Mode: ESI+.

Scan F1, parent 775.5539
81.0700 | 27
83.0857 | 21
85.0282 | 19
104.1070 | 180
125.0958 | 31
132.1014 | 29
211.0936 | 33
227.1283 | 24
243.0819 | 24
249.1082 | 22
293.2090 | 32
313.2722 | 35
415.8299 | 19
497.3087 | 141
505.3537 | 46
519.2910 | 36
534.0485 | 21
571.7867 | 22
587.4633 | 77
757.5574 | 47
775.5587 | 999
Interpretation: Fragments with one fitting formula: 104.1070 C5H14NO+, 85.0282 C4H5O2+, 83.0857 C6H11+, 81.0700 C6H9+. Often a marker: 104.1070 (choline); isomers are possible. Retention 649 s.

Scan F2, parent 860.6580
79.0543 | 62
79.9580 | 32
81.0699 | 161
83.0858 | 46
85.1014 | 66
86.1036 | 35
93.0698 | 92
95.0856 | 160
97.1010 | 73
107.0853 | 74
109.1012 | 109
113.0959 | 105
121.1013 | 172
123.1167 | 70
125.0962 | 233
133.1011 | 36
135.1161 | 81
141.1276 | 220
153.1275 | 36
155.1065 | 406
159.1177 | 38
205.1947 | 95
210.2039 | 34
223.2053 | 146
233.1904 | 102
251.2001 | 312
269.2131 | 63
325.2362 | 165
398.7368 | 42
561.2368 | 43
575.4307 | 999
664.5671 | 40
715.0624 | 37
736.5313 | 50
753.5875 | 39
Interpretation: Fragments with one fitting formula: 141.1276 C9H17O+, 135.1161 C10H15+, 125.0962 C8H13O+, 123.1167 C9H15+, 121.1013 C9H13+, 109.1012 C8H13+, 107.0853 C8H11+, 97.1010 C7H13+, 95.0856 C7H11+, 93.0698 C7H9+, 85.1014 C6H13+, 81.0699 C6H9+, 79.0543 C6H7+. Retention 647 s.

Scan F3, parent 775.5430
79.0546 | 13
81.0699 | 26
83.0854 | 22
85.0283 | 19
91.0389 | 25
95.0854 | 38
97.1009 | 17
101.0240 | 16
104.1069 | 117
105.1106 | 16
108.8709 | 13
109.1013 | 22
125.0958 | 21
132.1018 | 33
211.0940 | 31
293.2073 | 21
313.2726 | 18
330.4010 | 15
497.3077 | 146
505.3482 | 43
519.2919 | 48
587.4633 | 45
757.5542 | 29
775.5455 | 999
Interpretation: Fragments with one fitting formula: 132.1018 C6H14NO2+, 109.1013 C8H13+, 104.1069 C5H14NO+, 101.0240 C4H5O3+, 97.1009 C7H13+, 95.0854 C7H11+, 91.0389 C3H7O3+, 85.0283 C4H5O2+, 83.0854 C6H11+, 81.0699 C6H9+, 79.0546 C6H7+. Often a marker: 104.1069 (choline); isomers are possible. Retention 648 s.

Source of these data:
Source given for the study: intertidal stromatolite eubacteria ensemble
Mass spectrometer: Q Exactive
Preparation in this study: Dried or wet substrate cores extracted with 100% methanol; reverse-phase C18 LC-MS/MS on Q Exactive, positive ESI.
Material: stromatolite substrate core
Method: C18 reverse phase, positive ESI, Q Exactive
Core depth: top
Extract: methanol (100%)
Dataset: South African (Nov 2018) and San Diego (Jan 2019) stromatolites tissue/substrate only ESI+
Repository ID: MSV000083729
